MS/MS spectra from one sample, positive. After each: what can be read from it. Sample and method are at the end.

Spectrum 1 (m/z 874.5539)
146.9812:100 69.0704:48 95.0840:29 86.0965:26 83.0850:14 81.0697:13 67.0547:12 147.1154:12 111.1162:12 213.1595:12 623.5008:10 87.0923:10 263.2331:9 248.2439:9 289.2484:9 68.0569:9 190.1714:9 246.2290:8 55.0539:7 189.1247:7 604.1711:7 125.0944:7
Fragments with one fitting formula: 86.0965 C5H12N+, 81.0697 C6H9+, 69.0704 C5H9+, 67.0547 C5H7+, 55.0539 C4H7+. Commonly read as 86.0965 (leucine or isoleucine immonium), though other structures fit. Elutes at 1426 s.

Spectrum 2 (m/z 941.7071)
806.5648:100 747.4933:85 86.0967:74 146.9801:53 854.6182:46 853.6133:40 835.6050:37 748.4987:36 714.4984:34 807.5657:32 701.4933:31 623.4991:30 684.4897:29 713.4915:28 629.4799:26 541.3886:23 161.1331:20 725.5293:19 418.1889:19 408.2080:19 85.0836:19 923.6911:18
Fragments with one fitting formula: 86.0967 C5H12N+. Commonly read as 86.0967 (leucine or isoleucine immonium), though other structures fit. Elutes at 1428 s.

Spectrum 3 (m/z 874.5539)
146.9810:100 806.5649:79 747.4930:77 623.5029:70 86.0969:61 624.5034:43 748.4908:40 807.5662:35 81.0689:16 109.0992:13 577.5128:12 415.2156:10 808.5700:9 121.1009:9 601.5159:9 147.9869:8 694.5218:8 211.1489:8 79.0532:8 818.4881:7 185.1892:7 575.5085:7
Fragments with one fitting formula: 121.1009 C9H13+, 86.0969 C5H12N+. Commonly read as 86.0969 (leucine or isoleucine immonium), though other structures fit. Elutes at 1428 s.

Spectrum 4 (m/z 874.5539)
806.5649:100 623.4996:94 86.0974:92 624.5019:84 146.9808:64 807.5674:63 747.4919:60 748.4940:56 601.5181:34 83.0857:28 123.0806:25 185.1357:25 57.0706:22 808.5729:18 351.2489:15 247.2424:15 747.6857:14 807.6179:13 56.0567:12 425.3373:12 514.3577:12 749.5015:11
Fragments with one fitting formula: 123.0806 C8H11O+, 83.0857 C6H11+. Elutes at 1429 s.

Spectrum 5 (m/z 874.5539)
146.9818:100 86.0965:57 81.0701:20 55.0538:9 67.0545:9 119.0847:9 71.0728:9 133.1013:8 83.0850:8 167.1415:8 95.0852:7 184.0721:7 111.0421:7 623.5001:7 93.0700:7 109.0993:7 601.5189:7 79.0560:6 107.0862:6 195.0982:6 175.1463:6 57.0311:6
Fragments with one fitting formula: 133.1013 C10H13+, 95.0852 C7H11+, 93.0700 C7H9+, 86.0965 C5H12N+, 81.0701 C6H9+, 67.0545 C5H7+, 55.0538 C4H7+. Elutes at 1429 s.

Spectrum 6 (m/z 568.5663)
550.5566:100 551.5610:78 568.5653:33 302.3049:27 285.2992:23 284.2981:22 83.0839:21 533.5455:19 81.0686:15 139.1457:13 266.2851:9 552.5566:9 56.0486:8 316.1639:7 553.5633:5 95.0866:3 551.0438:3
Ion formula C36H74NO3+; adduct and structure open. This scan alone may not settle the call. Elutes at 1429 s.

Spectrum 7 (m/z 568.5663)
55.0545:100[C4H7+] 70.0651:100[C4H8N+] 60.0437:63[C2H6NO+] 69.0703:62[C5H9+] 57.0703:49[C4H9+] 73.0643:35[C4H9O+] 95.0837:31 97.1010:28[C7H13+] 81.0700:27[C6H9+] 83.0856:22[C6H11+] 68.0578:20 246.2204:19 67.0547:18[C5H7+] 56.0514:15 203.0913:13 266.2832:12 58.0645:12[C3H8N+] 284.2918:12 71.0862:11[C5H11+] 254.2831:11 285.2958:9 169.1004:8
A weak lead: Cer 36:0;O2, C36H73NO3, [M+H]+. (p = 0.50). Elutes at 1430 s.

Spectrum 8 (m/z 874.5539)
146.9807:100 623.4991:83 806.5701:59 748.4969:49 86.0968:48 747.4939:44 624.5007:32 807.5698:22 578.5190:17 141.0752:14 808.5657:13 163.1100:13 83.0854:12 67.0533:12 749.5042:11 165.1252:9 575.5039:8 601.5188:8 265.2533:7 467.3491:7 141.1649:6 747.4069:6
Fragments with one fitting formula: 86.0968 C5H12N+, 83.0854 C6H11+. Elutes at 1431 s.

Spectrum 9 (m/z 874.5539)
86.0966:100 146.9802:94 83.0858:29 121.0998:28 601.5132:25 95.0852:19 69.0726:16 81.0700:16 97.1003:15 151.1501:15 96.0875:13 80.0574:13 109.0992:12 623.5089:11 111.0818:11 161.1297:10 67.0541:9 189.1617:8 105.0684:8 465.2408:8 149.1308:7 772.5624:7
Fragments with one fitting formula: 95.0852 C7H11+, 86.0966 C5H12N+, 83.0858 C6H11+, 81.0700 C6H9+, 67.0541 C5H7+. Commonly read as 86.0966 (leucine or isoleucine immonium), though other structures fit. Elutes at 1431 s.

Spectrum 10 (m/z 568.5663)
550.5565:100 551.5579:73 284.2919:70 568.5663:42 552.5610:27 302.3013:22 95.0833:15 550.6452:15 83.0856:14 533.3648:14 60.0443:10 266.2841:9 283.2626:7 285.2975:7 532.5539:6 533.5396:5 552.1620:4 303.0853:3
Ion formula C36H74NO3+; adduct and structure open. This scan alone may not settle the call. Some main peaks are unassigned, so the spectrum may be mixed. Elutes at 1431 s.

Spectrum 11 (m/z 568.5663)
284.2928:100 266.2844:75[C18H36N+] 60.0440:60[C2H6NO+] 71.0851:33[C5H11+] 57.0702:32[C4H9+] 97.1002:31[C7H13+] 55.0544:26[C4H7+] 111.1162:26[C8H15+] 215.1780:22 95.0849:19[C7H11+] 267.2875:18 312.3016:15 285.2958:14 554.4828:12 83.0854:12[C6H11+] 109.1020:11[C8H13+] 341.3180:10 550.5539:10 254.2856:10 568.5579:10 302.3044:9 85.0995:8
Likely the lipid Cer 36:0;O2 (C36H73NO3, [M+H]+). (p = 0.76). Elutes at 1431 s.

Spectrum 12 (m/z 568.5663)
57.0703:100[C4H9+] 55.0540:21[C4H7+] 67.0535:21[C5H7+] 69.0702:17[C5H9+] 239.1800:15 60.0444:14[C2H6NO+] 88.0753:14[C4H10NO+] 97.0999:13 466.1971:9 284.2925:9 72.0884:9 83.0856:8[C6H11+] 254.2874:7 89.0611:7 330.3348:6 71.0835:5 224.2323:4
Ion formula probably C36H74NO3+. (p = 0.86). Elutes at 1431 s.
Ranked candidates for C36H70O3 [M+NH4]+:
octadecanoyl octadecanoate, CCCCCCCCCCCCCCCCCC(=O)OC(=O)CCCCCCCCCCCCCCCCC, p=0.14
other, p=0.86

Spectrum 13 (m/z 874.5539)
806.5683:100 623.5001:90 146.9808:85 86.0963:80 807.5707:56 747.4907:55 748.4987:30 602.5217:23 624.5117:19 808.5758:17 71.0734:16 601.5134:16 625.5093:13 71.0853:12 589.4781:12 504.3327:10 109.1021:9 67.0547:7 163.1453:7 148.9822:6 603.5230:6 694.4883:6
Fragments with one fitting formula: 86.0963 C5H12N+, 71.0853 C5H11+, 67.0547 C5H7+. Commonly read as 86.0963 (leucine or isoleucine immonium), though other structures fit. Elutes at 1432 s.

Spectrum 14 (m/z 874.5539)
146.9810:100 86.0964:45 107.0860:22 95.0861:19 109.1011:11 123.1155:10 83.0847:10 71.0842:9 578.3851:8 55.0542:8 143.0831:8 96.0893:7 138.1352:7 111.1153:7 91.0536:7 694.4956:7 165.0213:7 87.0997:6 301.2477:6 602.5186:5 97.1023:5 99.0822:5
Fragments with one fitting formula: 109.1011 C8H13+, 107.0860 C8H11+, 86.0964 C5H12N+, 55.0542 C4H7+. Commonly read as 86.0964 (leucine or isoleucine immonium), though other structures fit. Elutes at 1435 s.

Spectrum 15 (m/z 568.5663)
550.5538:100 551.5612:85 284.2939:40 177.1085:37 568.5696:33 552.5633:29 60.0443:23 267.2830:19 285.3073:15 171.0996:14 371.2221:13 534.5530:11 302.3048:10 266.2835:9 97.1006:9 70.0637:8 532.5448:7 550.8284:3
Ion formula C36H74NO3+; adduct and structure open. Elutes at 1435 s.

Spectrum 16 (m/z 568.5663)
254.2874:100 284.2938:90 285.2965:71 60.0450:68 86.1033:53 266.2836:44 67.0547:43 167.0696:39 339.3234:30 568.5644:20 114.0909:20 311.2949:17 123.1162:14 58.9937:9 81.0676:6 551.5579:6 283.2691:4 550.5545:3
Ion formula C36H74NO3+; adduct and structure open. Elutes at 1435 s.

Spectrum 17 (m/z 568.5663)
60.0437:100 69.0701:89[C5H9+] 70.0650:68 81.0684:48 75.0568:45 55.0539:45[C4H7+] 95.0846:44[C7H11+] 68.0576:40 88.0755:39 61.0467:32 67.0552:23[C5H7+] 56.0503:19 103.0934:19 538.5350:14 59.0499:14[C3H7O+] 266.2912:9 287.2595:7 109.0985:5
Ion formula probably C36H74NO3+. (p = 0.81). Elutes at 1435 s.

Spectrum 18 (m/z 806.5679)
806.5675:100[C44H82NNaO8P+ precursor] 747.4952:12[C41H73NaO8P+ loss of C3H9N] 748.4983:7 86.0966:6[C5H12N+] 623.4982:6 146.9815:6[C2H5NaO4P+] 624.5014:3 749.4960:3[C40H73NNaO8P+•] 601.5192:2[C39H69O4+] 109.0998:1 97.1003:1[C7H13+] 69.0702:1[C5H9+] 379.9562:1 83.0850:1[C6H11+] 283.2592:1 507.3687:1 602.5222:1 176.1499:1 625.5156:1 67.0546:1[C5H7+] 495.3951:1
Ion formula probably C44H82NNaO8P+. (p = 0.74). Elutes at 1436 s.

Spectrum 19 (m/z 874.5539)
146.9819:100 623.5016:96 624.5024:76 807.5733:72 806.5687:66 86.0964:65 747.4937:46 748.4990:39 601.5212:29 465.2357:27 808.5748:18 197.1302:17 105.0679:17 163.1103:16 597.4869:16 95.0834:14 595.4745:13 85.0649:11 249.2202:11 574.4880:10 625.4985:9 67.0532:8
Fragments with one fitting formula: 86.0964 C5H12N+, 85.0649 C5H9O+. Commonly read as 86.0964 (leucine or isoleucine immonium), though other structures fit. Elutes at 1436 s.

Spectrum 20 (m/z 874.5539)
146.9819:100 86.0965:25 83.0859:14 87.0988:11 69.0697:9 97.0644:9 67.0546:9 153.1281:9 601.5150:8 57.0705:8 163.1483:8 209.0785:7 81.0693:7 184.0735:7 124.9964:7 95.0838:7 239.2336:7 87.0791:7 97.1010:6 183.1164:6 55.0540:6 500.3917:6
Fragments with one fitting formula: 163.1483 C12H19+, 97.1010 C7H13+, 86.0965 C5H12N+, 83.0859 C6H11+, 69.0697 C5H9+, 67.0546 C5H7+, 55.0540 C4H7+. Elutes at 1436 s.

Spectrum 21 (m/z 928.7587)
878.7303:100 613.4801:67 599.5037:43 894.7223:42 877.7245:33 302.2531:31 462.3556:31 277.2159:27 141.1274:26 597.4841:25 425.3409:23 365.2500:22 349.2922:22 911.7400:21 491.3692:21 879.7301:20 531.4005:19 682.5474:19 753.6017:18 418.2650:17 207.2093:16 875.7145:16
Ion formula probably C57H102NO8+. This scan alone may not settle the call. Elutes at 1437 s.

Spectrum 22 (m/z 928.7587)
67.0543:100[C5H7+] 95.0846:78[C7H11+] 93.0698:70[C7H9+] 81.0703:56[C6H9+] 57.0328:46[C3H5O+] 109.0994:46 55.0549:45[C4H7+] 79.0532:39 107.0848:39[C8H11+] 135.1158:34 105.0701:30[C8H9+] 119.0851:28[C9H11+] 163.1101:26 71.0479:24 351.2045:22[C19H29NO5+•] 57.0699:22[C4H9+] 137.1310:21 110.0965:21 270.3149:21[C18H40N+] 83.0860:19[C6H11+] 65.0386:19[C5H5+] 117.0688:18
Ion formula probably C57H102NO8+. This scan alone may not settle the call. (p = 0.74). Elutes at 1437 s.

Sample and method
Sample origin: Tolypocladium inflatum
MS platform: 6545 Q-TOF LC/MS
Preparation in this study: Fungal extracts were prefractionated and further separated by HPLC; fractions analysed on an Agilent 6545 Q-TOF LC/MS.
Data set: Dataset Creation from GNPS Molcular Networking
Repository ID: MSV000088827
